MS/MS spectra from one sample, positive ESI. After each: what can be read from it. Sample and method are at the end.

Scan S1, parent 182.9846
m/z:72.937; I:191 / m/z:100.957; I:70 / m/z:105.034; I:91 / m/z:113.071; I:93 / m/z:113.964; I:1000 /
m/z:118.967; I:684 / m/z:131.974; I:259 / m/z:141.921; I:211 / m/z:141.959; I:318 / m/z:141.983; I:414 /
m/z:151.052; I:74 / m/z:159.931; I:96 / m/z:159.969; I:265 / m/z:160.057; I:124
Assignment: Likely inorganic or metal-containing ion. Estimated probability 0.80. Elutes at 4.8 min.

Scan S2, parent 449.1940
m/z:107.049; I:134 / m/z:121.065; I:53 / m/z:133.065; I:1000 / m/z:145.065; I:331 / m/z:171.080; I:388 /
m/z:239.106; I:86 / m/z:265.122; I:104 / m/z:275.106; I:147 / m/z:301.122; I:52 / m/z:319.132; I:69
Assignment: Likely formula C27H28O6 ([M+H]+, ion C27H29O6+). Estimated probability 0.90. Elutes at 4.6 min.
Peaks: 107.049 C7H7O+ | 121.065 C8H9O+ | 133.065 C9H9O+ | 145.065 C10H9O+ | 171.080 C12H11O+ | 239.106 C16H15O2+ | 265.122 C18H17O2+ (C9H12O4 lost) | 275.106 C19H15O2+ (C8H14O4 lost) | 301.122 C21H17O2+ (C6H12O4 lost) | 319.132 C21H19O3+ (C6H10O3 lost)

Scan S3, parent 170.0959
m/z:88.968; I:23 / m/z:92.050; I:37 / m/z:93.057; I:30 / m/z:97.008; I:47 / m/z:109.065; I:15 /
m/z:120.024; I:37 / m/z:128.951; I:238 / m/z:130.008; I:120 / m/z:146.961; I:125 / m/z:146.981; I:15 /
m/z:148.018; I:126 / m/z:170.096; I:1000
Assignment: Tentative composition C12H12N+. Elutes at 4.4 min.

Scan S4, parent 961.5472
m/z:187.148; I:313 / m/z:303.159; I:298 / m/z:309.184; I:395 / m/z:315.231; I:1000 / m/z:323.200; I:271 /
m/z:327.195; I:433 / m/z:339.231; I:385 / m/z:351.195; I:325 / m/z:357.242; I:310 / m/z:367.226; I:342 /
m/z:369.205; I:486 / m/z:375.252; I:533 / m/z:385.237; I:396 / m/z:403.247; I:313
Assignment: Unknown. Elutes at 4.4 min.

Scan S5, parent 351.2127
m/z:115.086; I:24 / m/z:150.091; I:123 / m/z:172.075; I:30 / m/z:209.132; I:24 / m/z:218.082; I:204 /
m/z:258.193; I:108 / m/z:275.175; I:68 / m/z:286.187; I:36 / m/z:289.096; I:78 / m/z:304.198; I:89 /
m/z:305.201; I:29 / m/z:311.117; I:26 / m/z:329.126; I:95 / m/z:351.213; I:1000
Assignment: Tentative composition C18H32NaO5+. This scan alone may not settle the call. Elutes at 4.5 min.

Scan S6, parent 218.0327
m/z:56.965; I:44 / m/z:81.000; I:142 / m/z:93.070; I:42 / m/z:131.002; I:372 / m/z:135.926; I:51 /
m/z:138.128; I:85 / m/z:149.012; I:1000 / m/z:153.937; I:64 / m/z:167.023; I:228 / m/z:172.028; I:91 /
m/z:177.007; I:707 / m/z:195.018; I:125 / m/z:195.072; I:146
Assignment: Likely metal adduct ion. Estimated probability 0.84. Elutes at 4.5 min.

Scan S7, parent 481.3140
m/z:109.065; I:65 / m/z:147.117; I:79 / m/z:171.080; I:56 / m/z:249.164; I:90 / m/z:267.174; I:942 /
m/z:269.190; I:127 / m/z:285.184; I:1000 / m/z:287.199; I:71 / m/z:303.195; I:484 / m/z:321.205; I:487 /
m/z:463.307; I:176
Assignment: Likely formula C27H44O7 ([M+H]+, ion C27H45O7+). Much of the strong signal is not assigned to this ion. Elutes at 4.5 min.

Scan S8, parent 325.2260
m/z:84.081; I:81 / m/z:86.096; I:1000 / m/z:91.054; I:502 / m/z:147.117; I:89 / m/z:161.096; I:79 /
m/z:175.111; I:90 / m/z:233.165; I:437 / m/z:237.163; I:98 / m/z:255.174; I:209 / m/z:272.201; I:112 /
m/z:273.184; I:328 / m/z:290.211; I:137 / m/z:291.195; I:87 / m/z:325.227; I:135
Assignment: Likely Denatonium, CC[N+](CC)(CC(=O)Nc1c(C)cccc1C)Cc1ccccc1 (C21H29N2O, [M]+). Estimated probability 0.83. Elutes at 4.6 min.
Chance of each structure for C21H29N2O [M]+: Denatonium, CC[N+](CC)(CC(=O)Nc1c(C)cccc1C)Cc1ccccc1 (83%) | not listed (17%)
Peaks: 84.081 C5H10N+ | 86.096 C5H12N+ | 91.054 C7H7+ benzyl/tropylium | 147.117 C11H15+ (C10H14N2O lost) | 161.096 C11H13O+ (C10H16N2 lost) | 175.111 C12H15O+ (C9H14N2 lost) | 233.165 C14H21N2O+ (C7H8 lost) | 237.163 C18H21+ (C3H8N2O lost) | 255.174 C18H23O+ (C3H6N2 lost) | 272.201 C18H26NO+ (C3H3N lost) | 325.227 C21H29N2O+ (precursor)

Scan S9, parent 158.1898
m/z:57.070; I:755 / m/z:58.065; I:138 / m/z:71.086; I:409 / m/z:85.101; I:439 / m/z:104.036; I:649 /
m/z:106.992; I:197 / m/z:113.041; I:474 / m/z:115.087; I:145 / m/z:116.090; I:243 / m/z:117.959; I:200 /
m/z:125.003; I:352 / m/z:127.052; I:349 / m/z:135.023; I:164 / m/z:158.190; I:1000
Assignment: Ion formula C10H24N+; adduct and structure open. Elutes at 4.7 min.

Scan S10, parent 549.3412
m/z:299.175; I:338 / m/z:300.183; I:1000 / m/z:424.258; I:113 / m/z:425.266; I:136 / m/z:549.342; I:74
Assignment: Likely formula C32H44N4O4 ([M+H]+, ion C32H45N4O4+). Class: Tetrapyrroles and derivatives. This scan alone may not settle the call. Estimated probability 0.86. Elutes at 4.6 min.
Peaks: 299.175 C18H23N2O2+ | 300.183 C18H24N2O2+• | 424.258 C25H34N3O3+ (C7H11NO lost) | 425.266 C25H35N3O3+• | 549.342 C32H45N4O4+ (precursor)

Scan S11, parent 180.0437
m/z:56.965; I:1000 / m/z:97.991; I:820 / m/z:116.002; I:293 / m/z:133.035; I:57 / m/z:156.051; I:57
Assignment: Likely calcium adduct ion: CaC6H10N3O+. Estimated probability 0.94. Elutes at 4.5 min.

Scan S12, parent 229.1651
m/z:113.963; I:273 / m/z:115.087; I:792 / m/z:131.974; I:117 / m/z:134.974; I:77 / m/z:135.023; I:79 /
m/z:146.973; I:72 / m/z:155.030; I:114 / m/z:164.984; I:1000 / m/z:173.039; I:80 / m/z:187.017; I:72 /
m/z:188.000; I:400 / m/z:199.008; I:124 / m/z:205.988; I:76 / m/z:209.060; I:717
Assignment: Ion formula C10H21N4O2+; adduct and structure open. This scan alone may not settle the call. Much of the strong signal is not assigned to this ion. Elutes at 4.8 min.

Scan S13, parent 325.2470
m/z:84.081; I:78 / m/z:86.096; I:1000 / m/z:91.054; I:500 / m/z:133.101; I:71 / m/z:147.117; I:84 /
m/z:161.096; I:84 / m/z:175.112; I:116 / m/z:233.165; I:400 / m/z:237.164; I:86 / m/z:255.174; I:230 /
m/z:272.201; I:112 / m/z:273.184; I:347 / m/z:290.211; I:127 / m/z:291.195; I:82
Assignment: Candidate ion formulas, none certain: C18H33N2O3+ (score 0.10, explains 67%). Losses from the precursor: H2O + NH3 to 290.211. Low-mass fragments fit 147.117 C11H15+, 133.101 C10H13+, 91.054 C7H7+, 86.096 C5H12N+, 84.081 C5H10N+. Elutes at 4.6 min.

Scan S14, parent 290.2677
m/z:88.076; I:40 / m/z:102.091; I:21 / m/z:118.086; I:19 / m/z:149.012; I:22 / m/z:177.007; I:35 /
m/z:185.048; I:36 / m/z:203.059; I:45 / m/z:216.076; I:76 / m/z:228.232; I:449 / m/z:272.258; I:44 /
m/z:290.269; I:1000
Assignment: Likely 2-[decyl-[2-(2-hydroxyethoxy)ethyl]amino]ethanol, CCCCCCCCCCN(CCO)CCOCCO or a close isomer (C16H35NO3, [M+H]+). Class: Organonitrogen compounds. Estimated probability 0.75. Elutes at 4.7 min.
Chance of each structure for C16H35NO3 [M+H]+: 2-[decyl-[2-(2-hydroxyethoxy)ethyl]amino]ethanol, CCCCCCCCCCN(CCO)CCOCCO (75%) | not listed (25%)
Peaks: 88.076 C4H10NO+ | 102.091 C5H12NO+ (C11H24O2 lost) | 118.086 C5H12NO2+ (C11H24O lost) | 228.232 C14H30NO+ (C2H6O2 lost) | 272.258 C16H34NO2+ (H2O lost) | 290.269 C16H36NO3+ (precursor)

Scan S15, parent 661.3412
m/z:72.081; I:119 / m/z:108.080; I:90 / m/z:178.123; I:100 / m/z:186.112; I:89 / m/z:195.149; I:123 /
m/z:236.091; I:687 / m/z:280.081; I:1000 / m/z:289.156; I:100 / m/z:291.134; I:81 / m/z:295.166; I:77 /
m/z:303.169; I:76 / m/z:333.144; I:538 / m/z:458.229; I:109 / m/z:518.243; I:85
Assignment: Low-mass fragments fit 108.080 C7H10N+, 72.081 C4H10N+. Elutes at 4.5 min.

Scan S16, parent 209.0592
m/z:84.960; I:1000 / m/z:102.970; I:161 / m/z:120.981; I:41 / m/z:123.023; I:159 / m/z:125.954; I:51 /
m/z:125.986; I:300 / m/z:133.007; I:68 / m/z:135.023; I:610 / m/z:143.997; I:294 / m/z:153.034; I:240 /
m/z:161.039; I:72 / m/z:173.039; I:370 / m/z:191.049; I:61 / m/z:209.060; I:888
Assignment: Likely calcium adduct ion: CaC8H13N2O2+. This scan alone may not settle the call. Estimated probability 0.80. Elutes at 4.6 min.

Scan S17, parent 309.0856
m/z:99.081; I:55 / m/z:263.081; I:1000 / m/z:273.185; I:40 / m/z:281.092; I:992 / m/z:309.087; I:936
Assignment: Likely Flazin, O=C(O)c1cc2c([nH]c3ccccc32)c(-c2ccc(CO)o2)n1 (C17H12N2O4, [M+H]+). Estimated probability 0.74. Elutes at 4.5 min.
Chance of each structure for C17H12N2O4 [M+H]+: Flazin, O=C(O)c1cc2c([nH]c3ccccc32)c(-c2ccc(CO)o2)n1 (74%) | not listed (26%)
Peaks: 263.081 C16H11N2O2+ (CH2O2 lost) | 281.092 C16H13N2O3+ (CO lost) | 309.087 C17H13N2O4+ (precursor)

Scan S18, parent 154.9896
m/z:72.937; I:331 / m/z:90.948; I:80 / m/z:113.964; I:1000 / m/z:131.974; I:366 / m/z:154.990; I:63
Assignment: Likely inorganic or metal-containing ion. Estimated probability 0.80. Elutes at 4.4 min.

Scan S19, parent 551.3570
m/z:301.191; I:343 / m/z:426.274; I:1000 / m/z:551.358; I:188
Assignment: [M+H]+ of C32H46N4O4; best candidate, uncertain: COC1CN(C)C(=O)c2cc(NC(=O)NC3CCCCC3)ccc2OCC(C)N(CCc2ccccc2)CC1C. This scan alone may not settle the call. Estimated probability 0.54. Elutes at 4.6 min.
Chance of each structure for C32H46N4O4 [M+H]+: COC1CN(C)C(=O)c2cc(NC(=O)NC3CCCCC3)ccc2OCC(C)N(CCc2ccccc2)CC1C (54%) | not listed (46%)
Peaks: 301.191 C18H25N2O2+ | 426.274 C25H36N3O3+ (C7H11NO lost) | 551.358 C32H47N4O4+ (precursor)

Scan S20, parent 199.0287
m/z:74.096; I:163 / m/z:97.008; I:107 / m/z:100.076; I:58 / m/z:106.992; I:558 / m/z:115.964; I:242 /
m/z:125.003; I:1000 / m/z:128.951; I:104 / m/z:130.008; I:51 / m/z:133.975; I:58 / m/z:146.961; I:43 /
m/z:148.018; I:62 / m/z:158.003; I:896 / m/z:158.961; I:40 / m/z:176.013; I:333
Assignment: Not annotated. Elutes at 4.5 min.

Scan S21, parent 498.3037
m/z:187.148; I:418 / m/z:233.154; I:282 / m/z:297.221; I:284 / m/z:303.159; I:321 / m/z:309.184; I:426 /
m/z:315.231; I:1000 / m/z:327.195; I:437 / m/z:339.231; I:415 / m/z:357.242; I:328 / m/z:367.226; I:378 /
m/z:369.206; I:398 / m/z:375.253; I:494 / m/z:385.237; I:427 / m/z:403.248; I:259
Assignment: Likely formula C26H40O8 ([M+NH4]+, ion C26H44NO8+). Estimated probability 0.85. Elutes at 4.4 min.
Peaks: 187.148 C14H19+ | 233.154 C15H21O2+ | 315.231 C21H31O2+ (C5H13NO6 lost) | 339.231 C23H31O2+ (C3H13NO6 lost) | 357.242 C23H33O3+ (C3H11NO5 lost) | 367.226 C24H31O3+ (C2H13NO5 lost) | 369.206 C23H29O4+ (C3H15NO4 lost) | 375.253 C23H35O4+ (C3H9NO4 lost) | 385.237 C24H33O4+ (C2H11NO4 lost) | 403.248 C24H35O5+ (C2H9NO3 lost)

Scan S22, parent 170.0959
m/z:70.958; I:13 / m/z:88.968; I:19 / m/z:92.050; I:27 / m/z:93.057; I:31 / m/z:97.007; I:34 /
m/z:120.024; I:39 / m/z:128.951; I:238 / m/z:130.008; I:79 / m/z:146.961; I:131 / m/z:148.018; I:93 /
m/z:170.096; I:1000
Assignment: Tentative composition C12H12N+. Possibly formed in the source. Elutes at 4.8 min.

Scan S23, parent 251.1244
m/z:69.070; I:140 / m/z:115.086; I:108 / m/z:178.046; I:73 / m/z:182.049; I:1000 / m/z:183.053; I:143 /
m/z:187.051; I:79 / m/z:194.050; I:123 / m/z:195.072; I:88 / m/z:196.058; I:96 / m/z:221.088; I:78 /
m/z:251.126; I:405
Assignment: Ion formula C12H20NaO4+; adduct and structure open. This scan alone may not settle the call. Much of the strong signal is not assigned to this ion. Elutes at 4.9 min.

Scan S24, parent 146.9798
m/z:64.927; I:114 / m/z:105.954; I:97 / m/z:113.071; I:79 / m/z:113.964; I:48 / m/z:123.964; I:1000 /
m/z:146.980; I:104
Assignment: Likely inorganic or metal-containing ion. Estimated probability 0.80. Elutes at 4.5 min.

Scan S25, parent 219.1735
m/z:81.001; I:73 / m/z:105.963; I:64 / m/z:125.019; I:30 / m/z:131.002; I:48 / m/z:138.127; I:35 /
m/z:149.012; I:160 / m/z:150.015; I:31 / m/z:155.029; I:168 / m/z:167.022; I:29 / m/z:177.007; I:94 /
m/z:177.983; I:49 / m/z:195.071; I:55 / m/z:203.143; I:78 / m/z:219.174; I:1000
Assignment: Tentative composition C15H23O+. Another ion of the same compound would help confirm this. Elutes at 4.5 min.

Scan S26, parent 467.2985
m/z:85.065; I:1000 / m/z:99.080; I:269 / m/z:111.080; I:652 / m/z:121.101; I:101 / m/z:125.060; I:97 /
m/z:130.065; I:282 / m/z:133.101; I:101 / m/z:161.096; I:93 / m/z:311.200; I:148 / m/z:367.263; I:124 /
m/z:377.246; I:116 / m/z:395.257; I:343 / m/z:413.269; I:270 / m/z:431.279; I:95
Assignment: Likely formula C26H42O7 ([M+H]+, ion C26H43O7+). Estimated probability 0.73. Elutes at 4.6 min.
Peaks: 85.065 C5H9O+ | 99.080 C6H11O+ | 111.080 C7H11O+ | 121.101 C9H13+ | 125.060 C7H9O2+ | 133.101 C10H13+ | 161.096 C11H13O+ | 367.263 C25H35O2+ (CH8O5 lost) | 377.246 C26H33O2+ (H10O5 lost) | 395.257 C26H35O3+ (H8O4 lost) | 413.269 C26H37O4+ (3 H2O lost) | 431.279 C26H39O5+ (2 H2O lost)

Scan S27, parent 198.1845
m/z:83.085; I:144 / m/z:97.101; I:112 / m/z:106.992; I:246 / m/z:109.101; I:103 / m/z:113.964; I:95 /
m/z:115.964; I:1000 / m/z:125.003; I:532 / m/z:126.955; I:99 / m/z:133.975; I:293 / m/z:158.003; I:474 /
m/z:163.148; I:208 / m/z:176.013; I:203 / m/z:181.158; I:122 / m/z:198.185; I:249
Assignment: Tentative composition C12H24NO+. Much of the strong signal is not assigned to this ion. Elutes at 4.8 min.

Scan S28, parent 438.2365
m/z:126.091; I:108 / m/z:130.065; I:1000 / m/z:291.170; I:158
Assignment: Likely formula C25H31N3O4 ([M+H]+, ion C25H32N3O4+). Estimated probability 0.75. Elutes at 4.7 min.
Peaks: 126.091 C7H12NO+ | 130.065 C9H8N+ | 291.170 C16H23N2O3+ (C9H9NO lost)

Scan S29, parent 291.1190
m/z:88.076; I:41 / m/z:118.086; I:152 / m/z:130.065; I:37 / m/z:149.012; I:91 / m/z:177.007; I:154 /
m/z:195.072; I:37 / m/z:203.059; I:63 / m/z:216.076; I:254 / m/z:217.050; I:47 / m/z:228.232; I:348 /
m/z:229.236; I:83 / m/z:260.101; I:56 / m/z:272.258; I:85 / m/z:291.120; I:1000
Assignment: Tentative composition C14H20NaO5+. Elutes at 4.7 min.

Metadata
Species: Pan troglodytes
MS platform: Q Exactive
Method: LC-MS/MS, Q Exactive, DDA
Material: feces
Extract: 50% methanol
Project: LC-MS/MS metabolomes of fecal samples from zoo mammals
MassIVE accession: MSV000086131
